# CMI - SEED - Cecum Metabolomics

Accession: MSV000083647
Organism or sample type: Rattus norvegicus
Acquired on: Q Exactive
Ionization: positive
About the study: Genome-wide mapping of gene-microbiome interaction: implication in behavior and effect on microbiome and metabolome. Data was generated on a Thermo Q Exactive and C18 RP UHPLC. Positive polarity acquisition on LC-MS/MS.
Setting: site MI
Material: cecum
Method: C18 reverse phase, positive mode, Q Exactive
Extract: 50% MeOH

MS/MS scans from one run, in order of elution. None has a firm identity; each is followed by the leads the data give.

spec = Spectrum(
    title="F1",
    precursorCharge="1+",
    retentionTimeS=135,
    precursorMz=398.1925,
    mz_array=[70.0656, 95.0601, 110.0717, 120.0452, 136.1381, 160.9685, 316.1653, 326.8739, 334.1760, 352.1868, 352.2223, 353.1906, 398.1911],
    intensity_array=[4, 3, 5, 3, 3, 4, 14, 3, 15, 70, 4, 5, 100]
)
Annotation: Mass differences fit CH2O2 to 352.1868, CH2O2 + H2O to 334.1760. Formula candidates: C18H28N3O7+ (score 0.79, explains 65%). Top candidate: [M+H]+ of C18H27N3O7. If C18H28N3O7+: peaks explained: 352.1868 C17H26N3O5+, 334.1760 C17H24N3O4+, 316.1653 C17H22N3O3+, 120.0452 C7H6NO+, 110.0717 C5H8N3+, 95.0601 C5H7N2+, 70.0656 C4H8N+. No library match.

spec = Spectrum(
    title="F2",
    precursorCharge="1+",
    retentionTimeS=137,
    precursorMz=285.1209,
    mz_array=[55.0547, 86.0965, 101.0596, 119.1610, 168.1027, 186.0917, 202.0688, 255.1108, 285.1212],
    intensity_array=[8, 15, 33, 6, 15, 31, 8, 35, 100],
    ion=["C4H7+", "C5H12N+ loss of C9H6NNaO3", "C5H9O2+ loss of C9H9N2NaO", "", "C9H14NO2+ loss of C5H4NNaO", "C12H12NO+ loss of C2H6NNaO2", "", "C13H16N2NaO2+ loss of CH2O", "C14H18N2NaO3+ (precursor)"]
)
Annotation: Likely formula C14H18N2O3 ([M+Na]+, ion C14H18N2NaO3+). A better scan would help confirm this. (p = 0.75)

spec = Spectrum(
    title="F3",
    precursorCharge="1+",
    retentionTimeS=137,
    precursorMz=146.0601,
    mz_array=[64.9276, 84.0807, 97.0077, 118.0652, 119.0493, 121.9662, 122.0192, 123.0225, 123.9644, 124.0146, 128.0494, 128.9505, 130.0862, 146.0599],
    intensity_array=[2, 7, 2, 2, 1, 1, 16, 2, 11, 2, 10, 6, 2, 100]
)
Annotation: Ion formula C9H8NO+; adduct and structure open.

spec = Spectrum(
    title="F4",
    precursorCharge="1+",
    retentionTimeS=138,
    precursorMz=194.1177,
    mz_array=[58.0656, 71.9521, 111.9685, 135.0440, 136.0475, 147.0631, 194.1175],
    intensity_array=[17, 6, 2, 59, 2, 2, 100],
    ion=["C3H8N+ loss of C8H8O2", "", "", "C8H7O2+ loss of C3H9N", "", "", "C11H16NO2+ (precursor)"]
)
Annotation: [M]+ of C11H16NO2; best candidate, uncertain: (4-carboxyphenyl)methyl-trimethylazanium, C[N+](C)(C)Cc1ccc(C(=O)O)cc1. (p = 0.57).
Structure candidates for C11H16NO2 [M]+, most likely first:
(4-carboxyphenyl)methyl-trimethylazanium, C[N+](C)(C)Cc1ccc(C(=O)O)cc1 (57%)
(3-carboxyphenyl)methyl-trimethylazanium, C[N+](C)(C)Cc1cccc(C(=O)O)c1 (6%)
not listed (37%)

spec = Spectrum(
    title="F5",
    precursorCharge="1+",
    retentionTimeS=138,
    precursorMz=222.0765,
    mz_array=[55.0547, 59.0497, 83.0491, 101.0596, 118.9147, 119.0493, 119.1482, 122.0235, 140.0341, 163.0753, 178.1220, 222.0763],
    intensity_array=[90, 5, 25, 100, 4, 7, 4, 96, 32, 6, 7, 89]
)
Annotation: Formula candidates: C11H12NO4+ (score 0.87, explains 88%). Top candidate: [M+H]+ of C11H11NO4. If C11H12NO4+: fragments: 163.0753 C10H11O2+, 140.0341 C6H6NO3+, 122.0235 C6H4NO2+, 119.0493 C8H7O+, 101.0596 C5H9O2+, 83.0491 C5H7O+, 59.0497 C3H7O+, 55.0547 C4H7+. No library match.

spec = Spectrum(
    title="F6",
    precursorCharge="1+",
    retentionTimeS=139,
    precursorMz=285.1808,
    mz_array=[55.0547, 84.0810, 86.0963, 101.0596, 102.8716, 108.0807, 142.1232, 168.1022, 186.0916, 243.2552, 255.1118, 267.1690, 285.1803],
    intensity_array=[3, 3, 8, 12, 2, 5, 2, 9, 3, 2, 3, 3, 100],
    ion=["C4H7+", "C5H10N+", "C5H12N+ loss of C9H13NO4", "C5H9O2+ loss of C9H16N2O2", "", "C7H10N+ loss of C7H15NO4", "C8H16NO+ loss of C6H9NO3", "C9H14NO2+ loss of C5H11NO2", "C12H12NO+ loss of C2H13NO3", "", "", "", "C14H25N2O4+ (precursor)"]
)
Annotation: Likely formula C14H24N2O4 ([M+H]+, ion C14H25N2O4+). A better scan would help confirm this. (p = 0.78)

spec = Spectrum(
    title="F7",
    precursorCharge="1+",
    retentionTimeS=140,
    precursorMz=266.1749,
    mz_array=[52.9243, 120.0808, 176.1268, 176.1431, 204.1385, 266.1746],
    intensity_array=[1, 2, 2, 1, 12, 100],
    ion=["", "C8H10N+ loss of C7H14O3", "", "C12H18N+ loss of C3H6O3", "C13H18NO+ loss of C2H6O2", "C15H24NO3+ (precursor)"]
)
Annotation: Likely formula C15H23NO3 ([M+H]+, ion C15H24NO3+). (p = 0.87).
Structure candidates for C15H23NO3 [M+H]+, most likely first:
COCOCC1CCCC23CCCC2C=CC(=O)N13 (8%)
CCCCC12CCC3CC4(OCCO4)C1CC(=O)N32 (4%)
not listed (88%)

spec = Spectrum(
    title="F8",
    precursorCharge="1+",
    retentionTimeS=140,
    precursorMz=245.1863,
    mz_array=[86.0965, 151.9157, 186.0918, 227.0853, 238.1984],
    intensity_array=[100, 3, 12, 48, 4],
    ion=["C5H12N+ loss of C7H13NO3", "", "", "", ""]
)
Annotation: Likely formula C12H24N2O3 ([M+H]+, ion C12H25N2O3+). A better scan would help confirm this. (p = 0.71).
Structure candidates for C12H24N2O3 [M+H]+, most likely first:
Leucylleucine, CC(C)CC(N)C(=O)NC(CC(C)C)C(=O)O (28%)
H-Leu-Ile-OH, CCC(C)C(NC(=O)C(N)CC(C)C)C(=O)O (3%)
not listed (69%)

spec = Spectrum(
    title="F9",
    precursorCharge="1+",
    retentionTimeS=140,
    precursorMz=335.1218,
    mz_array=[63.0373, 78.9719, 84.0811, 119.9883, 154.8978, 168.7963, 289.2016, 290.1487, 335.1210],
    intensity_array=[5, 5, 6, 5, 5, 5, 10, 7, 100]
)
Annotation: Tentative composition C14H20N2NaO6+. This ion alone may not settle the call.

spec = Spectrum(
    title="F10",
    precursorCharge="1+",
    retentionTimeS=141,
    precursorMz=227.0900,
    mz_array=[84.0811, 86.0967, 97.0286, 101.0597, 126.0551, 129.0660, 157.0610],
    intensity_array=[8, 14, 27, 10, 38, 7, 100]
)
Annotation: Small ions: 157.0610 C6H9N2O3+, 101.0597 C5H9O2+, 97.0286 C5H5O2+, 84.0811 C5H10N+. No confident formula. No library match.

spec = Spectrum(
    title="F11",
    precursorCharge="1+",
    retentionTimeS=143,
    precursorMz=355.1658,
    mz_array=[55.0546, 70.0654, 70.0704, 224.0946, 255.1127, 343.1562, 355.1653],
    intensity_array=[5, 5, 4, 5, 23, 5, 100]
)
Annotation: Small ions: 70.0654 C4H8N+, 55.0546 C4H7+. Formula candidates: C20H23N2O4+ (score 0.33, explains 73%). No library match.

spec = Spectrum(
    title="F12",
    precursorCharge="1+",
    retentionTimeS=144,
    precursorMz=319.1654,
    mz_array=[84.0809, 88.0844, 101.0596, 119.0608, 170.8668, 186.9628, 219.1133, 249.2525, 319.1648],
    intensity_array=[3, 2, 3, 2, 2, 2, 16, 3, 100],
    ion=["C5H10N+", "", "C5H9O2+", "C7H7N2+", "", "", "C12H15N2O2+ loss of C5H8O2", "", "C17H23N2O4+ (precursor)"]
)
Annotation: Tentative composition C17H23N2O4+. A better scan would help confirm this. (p = 0.70)

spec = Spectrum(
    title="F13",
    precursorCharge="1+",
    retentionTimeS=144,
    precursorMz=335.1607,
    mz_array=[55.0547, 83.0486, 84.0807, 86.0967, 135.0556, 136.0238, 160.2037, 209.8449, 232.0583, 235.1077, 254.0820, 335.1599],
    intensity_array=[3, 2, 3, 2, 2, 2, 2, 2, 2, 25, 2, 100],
    ion=["C4H7+", "C5H7O+", "C5H10N+", "C5H12N+", "C7H7N2O+", "C3H6NO5+ loss of C14H17N", "", "", "", "C12H15N2O3+ loss of C5H8O2", "C15H12NO3+ loss of C2H11NO2", "C17H23N2O5+ (precursor)"]
)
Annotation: Likely formula C17H22N2O5 ([M+H]+, ion C17H23N2O5+). A better scan would help confirm this. (p = 0.75)

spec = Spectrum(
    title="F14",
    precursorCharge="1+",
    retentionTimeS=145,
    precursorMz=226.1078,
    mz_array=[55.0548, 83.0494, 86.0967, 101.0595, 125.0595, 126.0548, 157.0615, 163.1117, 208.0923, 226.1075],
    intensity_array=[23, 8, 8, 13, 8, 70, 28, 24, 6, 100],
    ion=["C4H7+ loss of C7H9NO4", "C5H7O+ loss of C6H9NO3", "C5H12N+ loss of C6H4O4", "C5H9O2+ loss of C6H7NO2", "C7H9O2+ loss of C4H7NO2", "C6H8NO2+ loss of C5H8O2", "", "", "", "C11H16NO4+ (precursor)"]
)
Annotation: Tentative composition C11H16NO4+. (p = 0.63).
Structure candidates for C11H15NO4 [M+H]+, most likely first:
5-(3-hydroxy-2-methyl-4-oxo-1-pyridinyl)pentanoic acid, Cc1c(O)c(=O)ccn1CCCCC(=O)O (35%)
not listed (65%)

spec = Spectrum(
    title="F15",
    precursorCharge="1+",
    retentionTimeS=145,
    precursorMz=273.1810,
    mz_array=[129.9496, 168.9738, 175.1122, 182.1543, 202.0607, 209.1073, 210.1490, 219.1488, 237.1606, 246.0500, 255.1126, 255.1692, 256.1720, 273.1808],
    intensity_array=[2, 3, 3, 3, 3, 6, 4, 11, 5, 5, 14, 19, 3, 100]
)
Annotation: Tentative composition C13H25N2O4+.

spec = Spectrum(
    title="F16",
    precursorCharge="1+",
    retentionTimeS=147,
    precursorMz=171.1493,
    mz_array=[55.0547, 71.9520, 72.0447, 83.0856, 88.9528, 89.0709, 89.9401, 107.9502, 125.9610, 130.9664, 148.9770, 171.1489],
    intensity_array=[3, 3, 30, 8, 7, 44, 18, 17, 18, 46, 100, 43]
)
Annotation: Tentative composition C9H19N2O+. Some main peaks are unassigned, so the spectrum may be mixed.

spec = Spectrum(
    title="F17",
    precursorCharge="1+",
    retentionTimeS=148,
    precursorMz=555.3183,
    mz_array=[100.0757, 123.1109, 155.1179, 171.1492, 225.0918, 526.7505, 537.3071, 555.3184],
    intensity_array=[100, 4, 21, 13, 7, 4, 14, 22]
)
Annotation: Mass differences fit H2O to 537.3071. Small ions: 171.1492 C9H19N2O+, 155.1179 C8H15N2O+, 100.0757 C5H10NO+. Formula candidates: C30H43N4O6+ (score 0.23, explains 82%). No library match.

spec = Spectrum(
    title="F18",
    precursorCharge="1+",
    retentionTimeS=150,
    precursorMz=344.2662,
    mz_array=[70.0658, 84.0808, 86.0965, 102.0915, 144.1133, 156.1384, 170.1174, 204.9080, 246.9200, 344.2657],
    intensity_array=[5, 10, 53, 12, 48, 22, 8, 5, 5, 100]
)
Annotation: Small ions: 156.1384 C9H18NO+, 144.1133 C6H14N3O+, 102.0915 C5H12NO+, 86.0965 C5H12N+, 84.0808 C5H10N+, 70.0658 C4H8N+. Formula candidates: C16H34N5O3+ (score 0.31, explains 87%). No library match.

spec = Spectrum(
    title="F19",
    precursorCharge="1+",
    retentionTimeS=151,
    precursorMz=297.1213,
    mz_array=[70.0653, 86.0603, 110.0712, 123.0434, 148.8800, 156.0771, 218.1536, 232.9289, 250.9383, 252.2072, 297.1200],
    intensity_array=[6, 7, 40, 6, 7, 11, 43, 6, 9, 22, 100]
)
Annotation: Ion formula C15H18N2NaO3+; adduct and structure open. This ion alone may not settle the call.

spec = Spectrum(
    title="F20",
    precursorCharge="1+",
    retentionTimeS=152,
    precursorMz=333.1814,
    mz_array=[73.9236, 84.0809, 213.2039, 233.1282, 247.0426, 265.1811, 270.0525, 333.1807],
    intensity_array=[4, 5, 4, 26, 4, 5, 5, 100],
    ion=["", "C5H10N+", "", "C13H17N2O2+ loss of C5H8O2", "", "", "", "C18H25N2O4+ (precursor)"]
)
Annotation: Tentative composition C18H25N2O4+. (p = 0.71)

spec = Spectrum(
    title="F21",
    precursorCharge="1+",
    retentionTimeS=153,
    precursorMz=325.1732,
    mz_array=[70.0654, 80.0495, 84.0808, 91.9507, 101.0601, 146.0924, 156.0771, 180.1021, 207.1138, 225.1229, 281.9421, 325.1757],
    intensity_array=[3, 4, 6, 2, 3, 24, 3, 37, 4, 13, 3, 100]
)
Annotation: Small ions: 146.0924 C5H12N3O2+, 101.0601 C5H9O2+, 84.0808 C5H10N+, 80.0495 C5H6N+, 70.0654 C4H8N+. No confident formula. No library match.

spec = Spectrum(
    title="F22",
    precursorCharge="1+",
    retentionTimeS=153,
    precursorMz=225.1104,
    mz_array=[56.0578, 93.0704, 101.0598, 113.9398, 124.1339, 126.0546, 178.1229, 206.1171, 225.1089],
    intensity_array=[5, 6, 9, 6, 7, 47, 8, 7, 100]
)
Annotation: Small ions: 101.0598 C5H9O2+. No confident formula. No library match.

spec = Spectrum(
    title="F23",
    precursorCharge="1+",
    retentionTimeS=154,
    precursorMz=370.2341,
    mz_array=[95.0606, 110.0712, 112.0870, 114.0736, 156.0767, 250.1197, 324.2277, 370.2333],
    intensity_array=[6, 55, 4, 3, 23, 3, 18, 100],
    ion=["C5H7N2+", "C5H8N3+", "C5H10N3+", "", "C6H10N3O2+", "", "C17H30N3O3+ loss of CH2O2", "C18H32N3O5+ (precursor)"]
)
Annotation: Tentative composition C18H32N3O5+. Likely class: Carboxylic acids and derivatives. (p = 0.84)

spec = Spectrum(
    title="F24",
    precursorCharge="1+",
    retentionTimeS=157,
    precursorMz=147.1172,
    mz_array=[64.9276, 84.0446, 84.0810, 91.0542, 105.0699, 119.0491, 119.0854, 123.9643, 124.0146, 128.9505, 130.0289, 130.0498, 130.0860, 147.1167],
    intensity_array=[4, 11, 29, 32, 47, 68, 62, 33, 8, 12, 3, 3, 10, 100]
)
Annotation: Mass differences fit C2H4 to 119.0854, C3H6 to 105.0699, C4H8 to 91.0542. Small ions: 119.0854 C9H11+, 105.0699 C8H9+, 91.0542 C7H7+. No confident formula. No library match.

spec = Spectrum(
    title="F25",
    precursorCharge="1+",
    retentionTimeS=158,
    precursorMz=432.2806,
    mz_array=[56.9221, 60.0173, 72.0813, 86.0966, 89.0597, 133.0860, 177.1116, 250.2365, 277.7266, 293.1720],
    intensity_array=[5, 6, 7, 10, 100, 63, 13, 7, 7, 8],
    ion=["", "", "", "", "C4H9O2+", "C6H13O3+", "C8H17O4+", "", "", ""]
)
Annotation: [M+NH4]+ of C18H38O10, probably Nonaethylene glycol, OCCOCCOCCOCCOCCOCCOCCOCCOCCO. Likely class: Organooxygen compounds. (p = 0.84).
Structure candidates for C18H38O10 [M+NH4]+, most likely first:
Nonaethylene glycol, OCCOCCOCCOCCOCCOCCOCCOCCOCCO (84%)
not listed (16%)

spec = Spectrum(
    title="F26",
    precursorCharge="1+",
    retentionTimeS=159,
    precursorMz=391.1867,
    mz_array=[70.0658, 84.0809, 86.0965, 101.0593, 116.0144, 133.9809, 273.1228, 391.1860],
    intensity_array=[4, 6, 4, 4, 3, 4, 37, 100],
    ion=["C4H8N+", "C5H10N+", "C5H12N+", "C5H9O2+", "", "", "C15H17N2O3+ loss of C5H10O3", "C20H27N2O6+ (precursor)"]
)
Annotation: Tentative composition C20H27N2O6+. A better scan would help confirm this. (p = 0.71)

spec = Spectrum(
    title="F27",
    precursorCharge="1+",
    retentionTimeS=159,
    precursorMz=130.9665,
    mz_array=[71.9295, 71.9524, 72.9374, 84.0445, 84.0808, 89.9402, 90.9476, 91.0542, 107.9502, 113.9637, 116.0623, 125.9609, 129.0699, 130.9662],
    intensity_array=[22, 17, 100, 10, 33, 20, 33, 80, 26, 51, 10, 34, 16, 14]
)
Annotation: Likely inorganic or metal-containing ion. (p = 0.80)

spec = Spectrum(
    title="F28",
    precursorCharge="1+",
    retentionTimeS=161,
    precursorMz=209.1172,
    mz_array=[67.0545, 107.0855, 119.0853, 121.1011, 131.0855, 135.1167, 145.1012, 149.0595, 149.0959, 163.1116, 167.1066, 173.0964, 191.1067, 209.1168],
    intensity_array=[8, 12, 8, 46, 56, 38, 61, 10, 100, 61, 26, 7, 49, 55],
    ion=["C5H7+ loss of C7H10O3", "C8H11+ loss of C4H6O3", "C9H11+ loss of C3H6O3", "C9H13+ loss of C3H4O3", "C10H11+ loss of C2H6O3", "C10H15+ loss of C2H2O3", "C11H13+ loss of CH2O2 + H2O", "C9H9O2+ loss of C3H8O", "C10H13O+ loss of C2H4O2", "C11H15O+ loss of CH2O2", "C10H15O2+ loss of C2H2O", "C12H13O+ loss of 2 H2O", "C12H15O2+ loss of H2O", "C12H17O3+ (precursor)"]
)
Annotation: Tentatively 12-hydroxyjasmonic acid, O=C(O)CC1CCC(=O)C1CC=CCCO or a related isomer (C12H18O4, [M+H-H2O]+). (p = 0.62).
Structure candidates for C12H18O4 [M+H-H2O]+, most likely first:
12-hydroxyjasmonic acid, O=C(O)CC1CCC(=O)C1CC=CCCO (22%)
4'-hydroxyjasmonic acid, CC(O)C=CCC1C(=O)CCC1CC(=O)O (6%)
not listed (72%)

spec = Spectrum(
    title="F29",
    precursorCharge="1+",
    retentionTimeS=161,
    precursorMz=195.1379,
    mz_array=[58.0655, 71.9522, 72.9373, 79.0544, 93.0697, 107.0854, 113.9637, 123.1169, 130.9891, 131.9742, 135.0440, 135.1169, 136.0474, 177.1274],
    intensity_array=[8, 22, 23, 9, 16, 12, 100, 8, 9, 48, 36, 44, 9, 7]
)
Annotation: Likely formula C12H18O2 ([M+H]+, ion C12H19O2+). Some main peaks are unassigned, so the spectrum may be mixed.
